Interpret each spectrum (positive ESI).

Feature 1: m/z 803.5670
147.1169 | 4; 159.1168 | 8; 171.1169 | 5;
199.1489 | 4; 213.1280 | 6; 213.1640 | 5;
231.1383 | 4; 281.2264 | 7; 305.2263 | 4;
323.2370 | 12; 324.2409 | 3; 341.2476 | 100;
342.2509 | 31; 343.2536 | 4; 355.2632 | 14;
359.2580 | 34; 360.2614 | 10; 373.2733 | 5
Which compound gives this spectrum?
Fragments with one fitting formula: 171.1169 C13H15+, 159.1168 C12H15+. No formula scored well. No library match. RT = 4.0 min

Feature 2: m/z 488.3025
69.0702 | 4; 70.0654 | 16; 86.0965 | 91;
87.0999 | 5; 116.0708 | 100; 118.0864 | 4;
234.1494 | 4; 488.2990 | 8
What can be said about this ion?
Ranked ion formulas (unconfirmed): C28H42NO6+ (67% of fragment height). Assuming C28H42NO6+: fragments: 118.0864 C5H12NO2+, 116.0708 C5H10NO2+, 86.0965 C5H12N+, 70.0654 C4H8N+, 69.0702 C5H9+. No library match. RT = 4.1 min

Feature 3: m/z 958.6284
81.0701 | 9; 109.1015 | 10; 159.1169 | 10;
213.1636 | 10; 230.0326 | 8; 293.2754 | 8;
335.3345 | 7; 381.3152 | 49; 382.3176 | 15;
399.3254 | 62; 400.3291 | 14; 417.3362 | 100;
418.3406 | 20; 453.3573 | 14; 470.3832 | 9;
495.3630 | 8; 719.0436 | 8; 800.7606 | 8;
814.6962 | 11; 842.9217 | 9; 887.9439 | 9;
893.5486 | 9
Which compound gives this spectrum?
Fragments with one fitting formula: 159.1169 C12H15+, 109.1015 C8H13+, 81.0701 C6H9+. No formula scored well. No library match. RT = 4.1 min

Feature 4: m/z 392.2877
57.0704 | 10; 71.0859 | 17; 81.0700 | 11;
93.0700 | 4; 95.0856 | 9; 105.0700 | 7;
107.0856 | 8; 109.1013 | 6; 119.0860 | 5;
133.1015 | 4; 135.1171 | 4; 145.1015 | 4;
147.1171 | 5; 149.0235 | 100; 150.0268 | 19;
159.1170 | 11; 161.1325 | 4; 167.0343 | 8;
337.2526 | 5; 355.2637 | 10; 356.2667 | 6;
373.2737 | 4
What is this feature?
[M+H-H2O]+ of C24H40O5; a weak lead is cholic acid, CC(CCC(=O)O)C1CCC2C3C(O)CC4CC(O)CCC4(C)C3CC(O)C12C or something close to it. Class: Steroids and steroid derivatives. What was isolated is the M+1 isotope of that ion. (p = 0.56). RT = 4.1 min

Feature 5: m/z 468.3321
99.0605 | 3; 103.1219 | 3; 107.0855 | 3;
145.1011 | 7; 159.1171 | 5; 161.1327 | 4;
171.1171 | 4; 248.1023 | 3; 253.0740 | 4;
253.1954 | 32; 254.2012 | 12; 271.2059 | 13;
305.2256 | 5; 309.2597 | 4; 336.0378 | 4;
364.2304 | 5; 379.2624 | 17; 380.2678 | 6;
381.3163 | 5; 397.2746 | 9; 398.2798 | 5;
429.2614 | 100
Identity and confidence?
Ion formula probably C26H46NO6+. A better scan would help confirm this. Some main peaks are unassigned, so the spectrum may be mixed. RT = 4.2 min

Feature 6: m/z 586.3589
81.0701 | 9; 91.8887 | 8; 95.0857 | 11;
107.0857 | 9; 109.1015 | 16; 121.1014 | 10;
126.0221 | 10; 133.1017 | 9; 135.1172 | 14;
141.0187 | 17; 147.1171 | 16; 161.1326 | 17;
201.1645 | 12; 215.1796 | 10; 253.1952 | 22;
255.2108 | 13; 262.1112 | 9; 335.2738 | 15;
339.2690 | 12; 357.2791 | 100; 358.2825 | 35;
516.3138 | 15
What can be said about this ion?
[M+NH4]+ of C30H48O10; probably CC(CCC(=O)O)C1CCC2C3C(O)CC4CC(OC5OC(C(=O)O)C(O)C(O)C5O)CCC4(C)C3CCC12C or a near isomer. Class: Steroids and steroid derivatives. (p = 0.84). RT = 4.2 min.
Peak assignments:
357.2791: C24H37O2+
255.2108: C19H27+
253.1952: C19H25+
215.1796: C16H23+
201.1645: C15H21+
161.1326: C12H17+
147.1171: C11H15+
141.0187: C6H5O4+
135.1172: C10H15+
133.1017: C10H13+
121.1014: C9H13+
109.1015: C8H13+
107.0857: C8H11+
95.0857: C7H11+
81.0701: C6H9+
Candidates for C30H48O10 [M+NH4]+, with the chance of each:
chenodeoxycholoyl-24-O-(beta-glucuronate), CC(CCC(=O)OC1OC(C(=O)O)C(O)C(O)C1O)C1CCC2C3C(O)CC4CC(O)CCC4(C)C3CCC12C (20%)
CC(CCC(=O)O)C1CCC2C3C(O)CC4CC(OC5OC(C(=O)O)C(O)C(O)C5O)CCC4(C)C3CCC12C (18%)
hyodeoxycholate 6-O-(beta-glucuronate), CC(CCC(=O)O)C1CCC2C3CC(OC4OC(C(=O)O)C(O)C(O)C4O)C4CC(O)CCC4(C)C3CCC12C (13%)
deoxycholic acid 3-glucuronide, CC(CCC(=O)O)C1CCC2C3CCC4CC(OC5OC(C(=O)O)C(O)C(O)C5O)CCC4(C)C3CC(O)C12C (7%)
hyodeoxycholoyl-24-O-(beta-glucuronate), CC(CCC(=O)OC1OC(C(=O)O)C(O)C(O)C1O)C1CCC2C3CC(O)C4CC(O)CCC4(C)C3CCC12C (5%)
not listed (37%)

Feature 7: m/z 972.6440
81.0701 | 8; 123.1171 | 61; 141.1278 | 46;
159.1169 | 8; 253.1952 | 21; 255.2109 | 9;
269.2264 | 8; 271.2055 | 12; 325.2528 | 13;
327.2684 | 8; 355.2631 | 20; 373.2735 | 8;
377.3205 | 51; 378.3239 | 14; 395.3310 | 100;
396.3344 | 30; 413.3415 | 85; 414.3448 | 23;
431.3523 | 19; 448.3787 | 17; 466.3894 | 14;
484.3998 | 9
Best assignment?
Fragments with one fitting formula: 159.1169 C12H15+, 141.1278 C9H17O+, 123.1171 C9H15+, 81.0701 C6H9+. No formula scored well. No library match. RT = 4.3 min

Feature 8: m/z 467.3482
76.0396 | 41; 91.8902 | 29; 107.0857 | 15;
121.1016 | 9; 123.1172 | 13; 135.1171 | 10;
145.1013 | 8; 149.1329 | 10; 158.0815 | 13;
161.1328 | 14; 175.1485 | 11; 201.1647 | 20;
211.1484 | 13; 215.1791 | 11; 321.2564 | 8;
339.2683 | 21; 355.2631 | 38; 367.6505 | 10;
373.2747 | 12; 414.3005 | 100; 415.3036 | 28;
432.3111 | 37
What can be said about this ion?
[M+NH4]+ of C26H43NO5; probably Glycoursodeoxycholic acid, CC(CCC(=O)NCC(=O)O)C1CCC2C3C(O)CC4CC(O)CCC4(C)C3CCC12C or a near isomer. (p = 0.88). RT = 4.4 min.
Peak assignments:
432.3111: C26H42NO4+ (loss of H2O + NH3)
414.3005: C26H40NO3+ (loss of 2 H2O + NH3)
373.2747: C24H37O3+ (loss of C2H10N2O2)
355.2631: C24H35O2+
339.2683: C24H35O+
215.1791: C16H23+
211.1484: C16H19+
201.1647: C15H21+
175.1485: C13H19+
161.1328: C12H17+
158.0815: C7H12NO3+
149.1329: C11H17+
145.1013: C11H13+
135.1171: C10H15+
123.1172: C9H15+
121.1016: C9H13+
107.0857: C8H11+
76.0396: C2H6NO2+
Candidates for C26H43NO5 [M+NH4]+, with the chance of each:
Glycoursodeoxycholic acid, CC(CCC(=O)NCC(=O)O)C1CCC2C3C(O)CC4CC(O)CCC4(C)C3CCC12C (27%)
glycodeoxycholic acid, CC(CCC(=O)NCC(=O)O)C1CCC2C3CCC4CC(O)CCC4(C)C3CC(O)C12C (12%)
Glycohyodeoxycholic acid, CC(CCC(=O)NCC(=O)O)C1CCC2C3CC(O)C4CC(O)CCC4(C)C3CCC12C (6%)
not listed (55%)

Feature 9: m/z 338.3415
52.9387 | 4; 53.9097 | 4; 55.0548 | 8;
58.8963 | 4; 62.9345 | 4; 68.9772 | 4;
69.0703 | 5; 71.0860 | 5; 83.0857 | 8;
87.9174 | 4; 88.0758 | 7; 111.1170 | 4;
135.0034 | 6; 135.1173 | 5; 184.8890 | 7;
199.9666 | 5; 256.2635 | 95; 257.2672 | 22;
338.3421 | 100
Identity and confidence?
[M+H]+ of C22H43NO; probably N-cyclohexylhexadecanamide, CCCCCCCCCCCCCCCC(=O)NC1CCCCC1 or a near isomer. Class: Fatty Acyls. (p = 0.72). RT = 7.5 min.
Peak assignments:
338.3421: C22H44NO+ precursor
256.2635: C16H34NO+ (loss of C6H10)
135.1173: C10H15+
111.1170: C8H15+
88.0758: C4H10NO+
83.0857: C6H11+
71.0860: C5H11+
69.0703: C5H9+
55.0548: C4H7+
Candidates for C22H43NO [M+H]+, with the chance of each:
N-cyclohexylhexadecanamide, CCCCCCCCCCCCCCCC(=O)NC1CCCCC1 (72%)
not listed (28%)

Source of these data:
Species: Mus musculus
MS platform: Q Exactive
Sample metadata: material: feces
Study: Mono-Colonized GF Reporter Mice
Tags: Germ-free, Mouse
MassIVE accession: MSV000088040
